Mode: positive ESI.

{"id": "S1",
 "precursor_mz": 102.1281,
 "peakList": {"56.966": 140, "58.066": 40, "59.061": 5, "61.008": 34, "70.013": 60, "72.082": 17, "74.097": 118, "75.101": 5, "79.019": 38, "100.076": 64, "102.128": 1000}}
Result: Tentative composition C6H16N+. The call may need more than this one scan. Retention 784 s.

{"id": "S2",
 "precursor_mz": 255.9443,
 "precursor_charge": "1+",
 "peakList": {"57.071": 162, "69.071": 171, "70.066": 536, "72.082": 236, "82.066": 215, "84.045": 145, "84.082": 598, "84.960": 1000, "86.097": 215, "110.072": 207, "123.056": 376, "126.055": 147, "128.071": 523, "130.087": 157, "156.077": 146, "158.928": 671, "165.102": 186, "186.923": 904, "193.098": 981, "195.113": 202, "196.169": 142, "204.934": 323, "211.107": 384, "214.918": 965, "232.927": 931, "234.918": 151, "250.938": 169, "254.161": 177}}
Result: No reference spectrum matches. No confident formula. Retention 785 s.

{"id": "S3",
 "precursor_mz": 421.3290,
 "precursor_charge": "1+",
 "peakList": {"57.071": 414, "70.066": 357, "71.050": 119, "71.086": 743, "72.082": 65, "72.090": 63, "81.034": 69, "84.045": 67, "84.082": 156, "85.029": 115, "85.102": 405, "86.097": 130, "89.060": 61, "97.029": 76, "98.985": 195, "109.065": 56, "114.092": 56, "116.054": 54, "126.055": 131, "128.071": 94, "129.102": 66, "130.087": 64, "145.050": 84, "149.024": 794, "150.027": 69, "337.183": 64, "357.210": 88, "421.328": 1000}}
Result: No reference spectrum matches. No confident formula. Small ions: 145.050 C6H9O4+, 130.087 C6H12NO2+, 129.102 C6H13N2O+, 128.071 C6H10NO2+, 126.055 C6H8NO2+, 114.092 C6H12NO+, 109.065 C7H9O+, 97.029 C5H5O2+, 89.060 C4H9O2+, 86.097 C5H12N+, 85.102 C6H13+, 85.029 C4H5O2+, 84.082 C5H10N+, 81.034 C5H5O+. Retention 786 s.

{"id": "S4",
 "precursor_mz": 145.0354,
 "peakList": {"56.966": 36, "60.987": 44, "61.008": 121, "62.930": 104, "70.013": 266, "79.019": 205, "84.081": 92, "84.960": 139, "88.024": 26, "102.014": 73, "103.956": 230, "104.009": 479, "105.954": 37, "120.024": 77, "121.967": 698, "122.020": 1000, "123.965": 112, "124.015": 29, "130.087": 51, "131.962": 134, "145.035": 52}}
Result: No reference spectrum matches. No confident formula. Retention 786 s.

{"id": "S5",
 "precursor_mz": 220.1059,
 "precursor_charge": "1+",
 "peakList": {"70.066": [115, "C4H8N+"], "84.045": [163, "C4H6NO+"], "84.081": [248, "C5H10N+"], "90.056": [252, "C3H8NO2+"], "106.065": [148, "C7H8N+"], "112.076": [163, "C6H10NO+"], "117.043": [392, "C5H6N2Na+"], "130.050": [191, "C6H7N2Na+•"], "130.086": [101, "C6H12NO2+ (loss of C3H3N2Na)"], "133.037": [1000, "C5H6N2NaO+ (loss of C4H9NO)"], "134.956": 252, "136.922": 114, "136.931": 479, "138.959": 156, "145.101": 100, "146.069": [370, "C6H9N3Na+ (loss of C3H6O2)"], "148.076": 96, "150.951": 105, "154.942": 422, "156.066": 141, "160.085": [467, "C7H11N3Na+ (loss of C2H4O2)"], "172.954": 147, "174.985": 226, "176.116": [197, "C8H15N3Na+ (loss of CO2)"], "178.946": 195, "198.001": 169, "203.144": 116, "220.106": [454, "precursor"]}}
Result: Tentative composition C9H15N3NaO2+. Another ion of the same compound would help confirm this. (p = 0.69). Retention 786 s.

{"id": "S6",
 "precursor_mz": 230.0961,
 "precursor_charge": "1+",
 "peakList": {"57.071": [82, "C4H9+"], "58.066": [80, "C3H8N+"], "60.082": [903, "C3H10N+"], "70.066": [481, "C4H8N+"], "72.082": [138, "C4H10N+"], "84.045": [135, "C4H6NO+"], "84.082": [287, "C5H10N+"], "84.960": 216, "86.097": [167, "C5H12N+"], "105.963": 129, "114.066": [135, "C4H8N3O+"], "116.071": [251, "C5H10NO2+"], "127.033": [1000, "C5H7N2S+"], "128.036": 88, "128.071": [126, "C6H10NO2+"], "129.103": [171, "C6H13N2O+"], "130.086": [76, "C6H12NO2+"], "144.947": 215, "153.030": 112, "166.098": [91, "C8H12N3O+ (loss of CH4OS)"], "174.901": 100, "185.059": 120, "186.107": [557, "C8H16N3S+ (loss of CO2)"], "187.109": 154, "203.071": 357, "208.956": 191, "221.081": 98, "228.098": 272}}
Result: Tentative composition C9H16N3O2S+. (p = 0.80). Retention 786 s.

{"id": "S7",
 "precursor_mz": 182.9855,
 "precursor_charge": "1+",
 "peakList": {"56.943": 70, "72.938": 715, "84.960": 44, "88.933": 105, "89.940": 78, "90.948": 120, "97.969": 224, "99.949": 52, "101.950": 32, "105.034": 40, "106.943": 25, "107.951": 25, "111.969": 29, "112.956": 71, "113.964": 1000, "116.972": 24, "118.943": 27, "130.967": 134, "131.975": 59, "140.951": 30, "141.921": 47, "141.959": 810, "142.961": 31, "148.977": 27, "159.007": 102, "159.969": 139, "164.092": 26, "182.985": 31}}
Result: Likely inorganic or metal-containing ion. (p = 0.80). Retention 787 s.

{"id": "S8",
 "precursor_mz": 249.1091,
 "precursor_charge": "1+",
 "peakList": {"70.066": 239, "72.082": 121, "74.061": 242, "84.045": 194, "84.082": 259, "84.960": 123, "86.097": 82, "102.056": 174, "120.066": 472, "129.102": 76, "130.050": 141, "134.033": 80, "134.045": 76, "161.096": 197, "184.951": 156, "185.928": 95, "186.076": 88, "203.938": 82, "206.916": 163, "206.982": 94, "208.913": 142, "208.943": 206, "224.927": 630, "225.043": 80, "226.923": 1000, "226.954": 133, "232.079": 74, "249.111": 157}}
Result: Tentative composition C9H17N2O6+. Much of the strong signal is not assigned to this ion. Retention 787 s.

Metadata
Source: Streptomyces nojiriensis
Instrument: Q Exactive HF
Preparation in this study: Culture extract analysed by LC-MS/MS on a Q Exactive HF; HPLC with UV detection at 310 and 420 nm; molecular networking on GNPS.
Study design: Culture extracts of Streptomyces nojiriensis JCM 3382 were profiled by LC-MS/MS and GNPS molecular networking to detect secondary metabolites such as nojirimycin, tambromycins, setomimycin and linearmycins. The three runs are replicate extracts of one strain with no comparison groups.
Run details: genome: CP071139; material: culture extract; genotype: wild type; strain: JCM 3382
Dataset: LC-MS/MS analaysis of Streptomyces nojiriensis JCM 3382 for secondary metabolite screening
